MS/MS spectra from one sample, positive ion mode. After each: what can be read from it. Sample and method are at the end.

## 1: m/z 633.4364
> 50 %: 133.101 [C10H13+], 175.148 [C13H19+]
10–50 %: 81.071 [C6H9+], 95.086 [C7H11+], 105.070 [C8H9+], 107.086 [C8H11+], 119.086 [C9H11+], 135.117 [C10H15+]
≤ 10 %: 93.071 [C7H9+], 193.159 [C13H21O+]
What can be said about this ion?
Tentative composition C37H61O8+. CE 27.5.

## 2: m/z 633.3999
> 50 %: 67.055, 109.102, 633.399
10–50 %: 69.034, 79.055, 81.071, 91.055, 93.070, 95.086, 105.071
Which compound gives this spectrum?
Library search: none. No formula scored well. Small ions: 109.102 C8H13+, 105.071 C8H9+, 95.086 C7H11+, 93.070 C7H9+, 91.055 C7H7+. Commonly read as 91.055 (benzyl or tropylium), though other structures fit. CE 27.5.

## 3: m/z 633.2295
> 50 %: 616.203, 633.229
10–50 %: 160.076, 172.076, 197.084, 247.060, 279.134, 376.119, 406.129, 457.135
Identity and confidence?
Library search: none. Candidate ion formulas, none certain: C30H37N2O13+, score 0.88. Under C30H37N2O13+: peaks explained: 616.203 C30H34NO13+, 457.135 C20H25O12+, 406.129 C23H20NO6+, 376.119 C22H18NO5+, 279.134 C14H19N2O4+, 247.060 C13H11O5+, 172.076 C11H10NO+, 160.076 C10H10NO+. Mass differences fit NH3 to 616.203. CE 27.5.

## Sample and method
Study organism: Zanthoxylum armatum
Instrument: Q Exactive
Title: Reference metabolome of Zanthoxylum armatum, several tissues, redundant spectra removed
